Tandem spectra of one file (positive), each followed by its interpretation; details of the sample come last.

{"title": "S1", "precursor": 583.4252, "precursor_charge": "1+", "x": [471.3003, 527.3627, 415.2384, 401.2226], "abundance": [100, 37, 23, 3], "label": ["C29H44O3P+", "C33H52O3P+ (C4H8 lost)", "C25H36O3P+", ""]}
Call: Ion C37H60O3P+, likely [M+H]+ of C37H59O3P; structure open. Likely class: Benzene and substituted derivatives. RT 25.7 min.
Chance of each structure for C37H59O3P [M+H]+: CCCCC(CC)COP1Oc2c(cc(C(C)(C)C)cc2C(C)(C)C)Cc2cc(C(C)(C)C)cc(C(C)(C)C)c2O1, p=0.19; CCCCCCCCOP1Oc2c(cc(C(C)(C)C)cc2C(C)(C)C)Cc2cc(C(C)(C)C)cc(C(C)(C)C)c2O1, p=0.11; CCCCCCCCOc1c(C(C)(C)C)cc(C(C)(C)C)c2c1Cc1cc(C(C)(C)C)cc(C(C)(C)C)c1OPO2, p=0.03; something else, p=0.67

{"title": "S2", "precursor": 677.5786, "x": [115.0863, 70.0654, 377.3145, 378.2980, 395.3244, 116.0705, 359.3036, 184.0723, 133.0966, 263.2360, 397.3408, 95.0854, 81.0702, 159.0759, 141.0653, 536.4745, 331.3093], "abundance": [100, 30, 18, 10, 9, 8, 7, 6, 4, 4, 4, 3, 3, 2, 2, 2, 2], "label": ["C5H11N2O+", "C4H8N+", "C23H41N2O2+", "C23H40NO3+", "C23H43N2O3+", "C5H10NO2+", "C23H39N2O+", "", "", "", "", "", "", "", "", "", ""]}
Call: Ion C41H77N2O5+, likely [M+H]+ of C41H76N2O5; structure open. Likely class: Carboxylic acids and derivatives. RT 25.7 min.
Chance of each structure for C41H76N2O5 [M+H]+: CCCCCCCCC=CCCCCCCCC(=O)OC(C=CCCCCCCCC)CCCCCCC(=O)NC(CCCN)C(=O)O, p=0.06; CCCCCCCCC=CCCCCCCCC(=O)OC(CCCCCC=CCCCCCCCC)CC(=O)NC(CCCN)C(=O)O (in silico), p=0.05; something else, p=0.89

{"title": "S3", "precursor": 545.4544, "precursor_charge": "1+", "x": [95.0856, 81.0700, 67.0547, 109.1007, 69.0701, 121.1007, 83.0855, 97.1010, 135.1161, 545.4601, 123.1163, 107.0852, 93.0700, 137.1322, 79.0544, 119.0853, 432.4023, 57.0704, 161.1319, 521.4829, 380.7236, 149.1315], "abundance": [100, 80, 56, 50, 35, 34, 33, 32, 30, 16, 14, 12, 10, 9, 7, 7, 7, 7, 7, 7, 6, 6], "label": ["C7H11+", "C6H9+", "C5H7+", "C8H13+", "C5H9+", "C9H13+", "C6H11+", "C7H13+", "C10H15+", "C35H61O4+ (precursor)", "C9H15+", "C8H11+", "C7H9+", "C10H17+", "C6H7+", "C9H11+", "", "C4H9+", "C12H17+", "", "", "C11H17+"]}
Call: Best ion formula, uncertain: C35H61O4+. RT 25.8 min.

{"title": "S4", "precursor": 611.5321, "x": [115.0863, 84.0809, 129.1018, 70.0654, 351.2991, 369.3094, 352.2822, 147.1120, 355.0673, 91.0573, 333.2870, 116.0704, 130.0857, 383.3245, 387.3205, 356.0685, 116.0898, 285.0082, 295.2008, 296.2054, 357.3118, 611.5405], "abundance": [100, 35, 33, 29, 19, 19, 9, 8, 8, 7, 7, 7, 7, 7, 7, 7, 7, 5, 5, 5, 5, 5], "label": ["C5H11N2O+", "C5H10N+", "C6H13N2O+", "C4H8N+", "C21H39N2O2+", "C21H41N2O3+", "C21H38NO3+", "C6H15N2O2+", "", "", "", "C5H10NO2+", "C6H12NO2+", "C22H43N2O3+", "C21H43N2O4+", "", "", "", "C16H27N2O3+", "", "C20H41N2O3+", "C36H71N2O5+ (precursor)"]}
Call: [M+H]+ of C36H70N2O5; a weak lead is 5-amino-2-(9-undecanoyloxyicosanoylamino)pentanoic acid, CCCCCCCCCCCC(CCCCCCCC(=O)NC(CCCN)C(=O)O)OC(=O)CCCCCCCCCC or something close to it. Likely class: Carboxylic acids and derivatives. RT 25.8 min.

{"title": "S5", "precursor": 679.5932, "precursor_charge": "1+", "x": [129.1018, 383.3251, 679.5947, 84.0809, 365.3144, 401.3358, 347.3037, 352.2828, 147.1120, 116.0704, 115.0864, 70.0654, 173.0913, 155.0808, 237.2203, 83.0855, 323.3050], "abundance": [100, 44, 25, 23, 22, 14, 14, 13, 12, 11, 11, 7, 5, 4, 4, 2, 2], "label": ["C6H13N2O+", "C22H43N2O3+", "C41H79N2O5+ (precursor)", "C5H10N+", "C22H41N2O2+", "C22H45N2O4+", "C22H39N2O+", "C21H38NO3+", "C6H15N2O2+", "C5H10NO2+", "C5H11N2O+", "C4H8N+", "C7H13N2O3+", "C7H11N2O2+", "", "", ""]}
Call: Ion C41H79N2O5+, likely [M+H]+ of C41H78N2O5; structure open. Likely class: Carboxylic acids and derivatives. RT 25.8 min.
Chance of each structure for C41H78N2O5 [M+H]+: CCCCCCCCCC=CCCCCCCCC(=O)OC(CCCCCCCC)CCCCCCCC(=O)NC(CCCN)C(=O)O, p=0.12; CCCCCCCCC=CCCCCCCCC(=O)OC(CCCCCCCCCCCCCCC)CC(=O)NC(CCCN)C(=O)O (in silico), p=0.07; something else, p=0.81

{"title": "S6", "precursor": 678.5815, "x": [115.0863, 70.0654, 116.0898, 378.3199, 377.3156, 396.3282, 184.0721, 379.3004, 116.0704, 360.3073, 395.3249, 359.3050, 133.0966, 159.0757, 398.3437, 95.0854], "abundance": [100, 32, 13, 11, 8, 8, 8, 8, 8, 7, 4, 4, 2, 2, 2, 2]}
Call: Ion C41H77N2O5+, likely [M+H]+ of C41H76N2O5; structure open. What was isolated is the M+1 isotope of that ion. RT 25.8 min.

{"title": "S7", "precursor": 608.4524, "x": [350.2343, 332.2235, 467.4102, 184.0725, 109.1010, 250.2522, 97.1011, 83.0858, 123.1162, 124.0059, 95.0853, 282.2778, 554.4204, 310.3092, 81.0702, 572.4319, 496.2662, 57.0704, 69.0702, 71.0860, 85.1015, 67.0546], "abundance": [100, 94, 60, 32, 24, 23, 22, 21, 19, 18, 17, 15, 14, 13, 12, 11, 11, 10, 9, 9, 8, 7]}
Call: Mass differences fit 2 H2O to 572.4319, 3 H2O to 554.4204. Formula candidates: C32H66NO7S+, score 0.79. The first would be C32H65NO7S as [M+H]+. If C32H66NO7S+: fragment formulas: 572.4319 C32H62NO5S+, 554.4204 C32H60NO4S+, 467.4102 C29H55O4+, 350.2343 C17H36NO4S+, 332.2235 C17H34NO3S+, 310.3092 C20H40NO+, 282.2778 C18H36NO+, 250.2522 C17H32N+, 124.0059 C2H6NO3S+, 123.1162 C9H15+, 109.1010 C8H13+, 97.1011 C7H13+, 95.0853 C7H11+, 85.1015 C6H13+, 83.0858 C6H11+, 81.0702 C6H9+, 71.0860 C5H11+, 69.0702 C5H9+, 67.0546 C5H7+, 57.0704 C4H9+. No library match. RT 25.8 min.

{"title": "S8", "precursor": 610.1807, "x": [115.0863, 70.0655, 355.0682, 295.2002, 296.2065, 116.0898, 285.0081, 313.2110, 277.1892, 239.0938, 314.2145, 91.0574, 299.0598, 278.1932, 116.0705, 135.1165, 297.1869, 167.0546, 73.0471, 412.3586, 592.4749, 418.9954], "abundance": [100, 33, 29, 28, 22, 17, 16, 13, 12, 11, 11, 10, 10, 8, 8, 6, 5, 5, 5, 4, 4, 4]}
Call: Likely siloxane background ion. A better scan would help confirm this. RT 25.8 min.

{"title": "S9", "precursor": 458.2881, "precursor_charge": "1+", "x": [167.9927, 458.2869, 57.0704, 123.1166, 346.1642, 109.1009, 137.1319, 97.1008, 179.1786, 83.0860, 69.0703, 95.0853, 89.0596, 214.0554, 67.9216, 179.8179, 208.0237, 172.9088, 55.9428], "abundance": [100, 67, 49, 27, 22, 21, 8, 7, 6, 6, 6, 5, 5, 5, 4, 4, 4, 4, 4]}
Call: Formula candidates: C27H40NO5+, score 0.68. If C27H40NO5+: fragments: 346.1642 C19H24NO5+, 208.0237 C9H6NO5+, 179.1786 C13H23+, 137.1319 C10H17+, 123.1166 C9H15+, 109.1009 C8H13+, 97.1008 C7H13+, 95.0853 C7H11+, 83.0860 C6H11+, 69.0703 C5H9+, 57.0704 C4H9+. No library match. RT 25.8 min.

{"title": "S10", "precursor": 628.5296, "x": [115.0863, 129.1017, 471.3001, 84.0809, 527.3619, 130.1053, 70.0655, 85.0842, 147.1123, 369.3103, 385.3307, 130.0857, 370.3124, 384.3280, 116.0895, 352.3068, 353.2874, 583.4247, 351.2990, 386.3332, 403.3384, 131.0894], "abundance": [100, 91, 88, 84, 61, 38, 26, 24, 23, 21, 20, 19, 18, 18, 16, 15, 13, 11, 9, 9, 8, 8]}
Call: Small ions: 147.1123 C6H15N2O2+, 115.0863 C5H11N2O+, 84.0809 C5H10N+, 70.0655 C4H8N+. Often a marker: 84.0809 (lysine or pipecolate immonium), 70.0655 (proline immonium); isomers are possible. Formula: undetermined. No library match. RT 25.8 min.

{"title": "S11", "precursor": 609.4802, "precursor_charge": "1+", "x": [115.0863, 295.2002, 70.0655, 313.2106, 277.1896, 296.1843, 116.0703, 135.1163, 331.2210, 411.3562, 609.4856, 133.0969, 591.4700, 159.0757, 141.0651, 249.1948, 69.0702, 153.1266, 355.0682, 250.1792, 199.1321], "abundance": [100, 41, 33, 20, 16, 11, 8, 7, 5, 5, 4, 4, 3, 3, 3, 3, 2, 2, 2, 2, 2], "label": ["C5H11N2O+", "C16H27N2O3+", "C4H8N+", "C16H29N2O4+", "C16H25N2O2+", "C16H26NO4+", "C5H10NO2+", "C10H15+", "C16H31N2O5+", "C24H47N2O3+", "C35H65N2O6+ (precursor)", "", "", "", "", "", "", "", "", "", ""]}
Call: Ion C35H65N2O6+, likely [M+H]+ of C35H64N2O6; structure open. Likely class: Carboxylic acids and derivatives. RT 25.9 min.

{"title": "S12", "precursor": 628.5568, "x": [115.0864, 471.3004, 129.1018, 84.0809, 527.3626, 130.1054, 85.0841, 70.0655, 385.3304, 147.1125, 384.3284, 370.3109, 116.0899, 369.3086, 351.2988, 403.3398, 628.5533, 352.3001, 130.0859, 353.2866, 386.3350, 116.0705], "abundance": [100, 92, 81, 76, 74, 31, 23, 22, 21, 19, 18, 16, 15, 14, 14, 13, 13, 12, 12, 9, 9, 9], "label": ["C5H11N2O+", "", "C6H13N2O+", "C5H10N+", "", "", "", "C4H8N+", "C23H45O4+", "C6H15N2O2+", "", "", "", "C21H41N2O3+", "", "C23H47O5+", "C36H74N3O5+ (precursor)", "", "C6H12NO2+", "", "", "C5H10NO2+"]}
Call: Best ion formula, uncertain: C36H74N3O5+. Another ion of the same compound would help confirm this. RT 25.9 min.

{"title": "S13", "precursor": 691.5940, "precursor_charge": "1+", "x": [115.0863, 70.0655, 377.3142, 378.2981, 395.3247, 359.3036, 116.0702, 133.0963, 263.2358, 411.3563, 81.0700, 331.3089, 141.0653, 95.0854, 159.0758, 413.3347], "abundance": [100, 30, 17, 11, 10, 9, 7, 4, 4, 3, 2, 2, 2, 2, 2, 2], "label": ["C5H11N2O+", "C4H8N+", "C23H41N2O2+", "C23H40NO3+", "C23H43N2O3+", "C23H39N2O+", "C5H10NO2+", "C5H13N2O2+", "", "", "", "", "", "", "", ""]}
Call: [M+H]+ of C42H78N2O5; a weak lead is CCCCCC=CCC=CCCCCCCCCCC(=O)OC(CCCCCCCC)CCCCCCCC(=O)NC(CCCN)C(=O)O or something close to it. RT 26.0 min.

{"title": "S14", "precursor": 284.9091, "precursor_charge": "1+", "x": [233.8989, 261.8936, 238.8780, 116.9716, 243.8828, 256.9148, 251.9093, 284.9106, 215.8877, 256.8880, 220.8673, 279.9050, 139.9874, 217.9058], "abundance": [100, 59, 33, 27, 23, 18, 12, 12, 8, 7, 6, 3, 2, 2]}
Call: Likely inorganic or metal-containing ion. RT 26.0 min.

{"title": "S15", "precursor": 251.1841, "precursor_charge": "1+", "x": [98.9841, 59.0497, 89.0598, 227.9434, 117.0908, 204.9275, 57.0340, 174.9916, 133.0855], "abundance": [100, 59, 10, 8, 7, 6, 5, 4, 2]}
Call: Ion formula C12H27O5+; adduct and structure open. Much of the strong signal is not assigned to this ion. RT 26.0 min.

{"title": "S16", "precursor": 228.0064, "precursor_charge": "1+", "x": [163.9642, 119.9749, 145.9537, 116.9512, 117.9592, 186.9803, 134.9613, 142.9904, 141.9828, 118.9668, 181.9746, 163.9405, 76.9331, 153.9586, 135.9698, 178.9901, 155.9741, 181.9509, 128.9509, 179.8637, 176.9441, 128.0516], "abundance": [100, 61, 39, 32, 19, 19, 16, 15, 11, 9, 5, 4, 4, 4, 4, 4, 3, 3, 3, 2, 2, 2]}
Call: Likely inorganic or metal-containing ion. RT 26.0 min.

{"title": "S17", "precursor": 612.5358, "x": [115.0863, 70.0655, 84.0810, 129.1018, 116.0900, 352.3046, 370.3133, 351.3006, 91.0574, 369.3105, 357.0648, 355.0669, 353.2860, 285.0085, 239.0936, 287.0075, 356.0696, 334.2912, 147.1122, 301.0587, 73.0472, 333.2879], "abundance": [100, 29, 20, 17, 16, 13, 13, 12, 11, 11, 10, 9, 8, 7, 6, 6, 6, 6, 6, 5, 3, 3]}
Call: Ion C36H71N2O5+, likely [M+H]+ of C36H70N2O5; structure open. Likely class: Carboxylic acids and derivatives. What was isolated is the M+1 isotope of that ion. RT 26.0 min.

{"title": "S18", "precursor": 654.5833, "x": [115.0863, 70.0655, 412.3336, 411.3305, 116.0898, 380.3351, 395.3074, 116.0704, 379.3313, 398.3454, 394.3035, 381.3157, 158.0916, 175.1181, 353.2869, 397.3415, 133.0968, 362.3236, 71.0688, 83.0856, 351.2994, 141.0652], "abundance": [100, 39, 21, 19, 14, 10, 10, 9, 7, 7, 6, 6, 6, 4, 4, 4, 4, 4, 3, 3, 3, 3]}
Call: [M+H]+ of C39H76N2O5; a weak lead is CCCCCCCCCCCCCCCCC(=O)OC(CCCCCCCCCCCCCC)CC(=O)NC(CCCN)C(=O)O or something close to it. Likely class: Carboxylic acids and derivatives. What was isolated is the M+1 isotope of that ion. RT 26.0 min.

{"title": "S19", "precursor": 656.5154, "x": [74.0967, 129.1018, 84.0809, 398.3447, 397.3417, 130.0857, 147.1118, 130.1055, 384.3254, 383.3237, 89.0598, 184.0723, 73.0287, 115.0861, 85.0841, 379.3305, 70.0652, 133.0856, 380.3327], "abundance": [100, 51, 36, 17, 12, 12, 12, 8, 8, 6, 5, 5, 5, 4, 3, 3, 2, 2, 2], "label": ["C4H12N+", "C6H13N2O+", "C5H10N+", "", "C23H45N2O3+", "C6H12NO2+", "C6H15N2O2+", "", "", "C22H43N2O3+", "", "", "C3H5O2+", "C5H11N2O+", "", "", "", "", ""]}
Call: Best ion formula, uncertain: C36H70N3O7+. Another ion of the same compound would help confirm this. RT 26.1 min.

{"title": "S20", "precursor": 597.5168, "precursor_charge": "1+", "x": [115.0864, 70.0655, 541.3766, 485.3127, 351.2981, 337.2831, 66.9366, 116.0703, 355.2934, 133.0967, 379.3289, 319.2731, 97.1014, 352.2828, 81.0700, 338.2652, 369.3089, 95.0855], "abundance": [100, 29, 10, 8, 7, 7, 6, 6, 6, 5, 5, 3, 3, 2, 2, 2, 2, 2], "label": ["C5H11N2O+", "C4H8N+", "", "", "C21H39N2O2+", "C20H37N2O2+", "", "C5H10NO2+", "C20H39N2O3+", "C5H13N2O2+", "C23H43N2O2+", "", "", "", "", "", "", ""]}
Call: Ion C35H69N2O5+, likely [M+H]+ of C35H68N2O5; structure open. Likely class: Carboxylic acids and derivatives. RT 26.1 min.
Chance of each structure for C35H68N2O5 [M+H]+: CCCCCCCCCCCCC(CC(=O)NC(CCCN)C(=O)O)OC(=O)CCCCCCCCCCCC(C)C (in silico), p=0.10; CC(C)CCCCCCCCCCCC(=O)OC(CCCCCCCCCC(C)C)CC(=O)NC(CCCN)C(=O)O (in silico), p=0.05; CCCCCCCCCCCCCCC(=O)OC(CCCCCCC)CCCCCCC(=O)NC(CCCN)C(=O)O, p=0.03; 5-amino-2-(9-undecanoyloxynonadecanoylamino)pentanoic acid, CCCCCCCCCCC(=O)OC(CCCCCCCCCC)CCCCCCCC(=O)NC(CCCN)C(=O)O, p=0.03; something else, p=0.79

{"title": "S21", "precursor": 296.2415, "precursor_charge": "1+", "x": [59.0496, 117.0907, 251.1842, 89.0598, 175.1322, 57.0340, 87.0442, 155.1180], "abundance": [100, 41, 14, 12, 5, 5, 3, 2], "label": ["C3H7O+", "C6H13O2+", "C12H27O5+ (C2H7N lost)", "C4H9O2+", "", "C3H5O+", "", ""]}
Call: Ion C14H34NO5+, likely [M+NH4]+ of C14H30O5; structure open. RT 26.1 min.
Chance of each structure for C14H30O5 [M+NH4]+: CCOCC(C)OCC(C)OCC(C)OCC(C)O, p=0.27; 2-[2-[2-(2-ethoxypropoxy)propoxy]propoxy]propan-1-ol, CCOC(C)COC(C)COC(C)COC(C)CO, p=0.08; CCOCCCOCCCOCCCOCCCO (in silico), p=0.03; something else, p=0.62

{"title": "S22", "precursor": 442.4023, "precursor_charge": "1+", "x": [442.4023, 425.3767, 386.2300, 352.6771, 285.2203, 407.3654, 285.2552, 385.2275, 381.3513, 287.2693, 109.1008, 343.3015, 424.3933, 147.1148, 83.0859, 106.1080, 193.1935, 215.7791, 201.1626, 433.4352, 191.7789, 192.2263], "abundance": [100, 15, 12, 5, 4, 3, 2, 2, 2, 2, 2, 1, 1, 1, 1, 1, 1, 1, 1, 1, 1, 1], "label": ["C30H52NO+ (precursor)", "C30H49O+ (NH3 lost)", "", "", "C20H29O+", "C30H47+ (H2O + NH3 lost)", "C21H33+", "", "C28H45+ (C2H7NO lost)", "", "C8H13+", "", "C30H50N+ (H2O lost)", "", "C6H11+", "", "C14H25+", "", "C15H21+", "", "", ""]}
Call: Best ion formula, uncertain: C30H52NO+. RT 26.1 min.
Chance of each structure for C30H51NO [M+H]+: C=C(C)C1CCC2(CO)CCC3(C)C(CCC4C5(C)CCC(N)C(C)(C)C5CCC43C)C12, p=0.16; CC1(C)CCC23CCC4(C)C(CCC5C6(C)CCC(N)C(C)(C)C6CCC54C)C2C1OC3, p=0.10; CC(C)=CCCC(C)C1CC(N)C2(C)C3=C(CCC12C)C1(C)CCC(O)C(C)(C)C1CC3, p=0.09; something else, p=0.65

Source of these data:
Organism: Postechiella marina
MS platform: Q Exactive Plus
Preparation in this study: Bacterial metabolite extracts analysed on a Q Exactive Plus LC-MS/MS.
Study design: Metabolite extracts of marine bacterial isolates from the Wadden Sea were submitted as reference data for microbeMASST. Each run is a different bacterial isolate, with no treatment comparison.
Setting: Wadden Sea isolate
Material: bacterial metabolite extract
Title: microbeMASST submission MPI Bremen
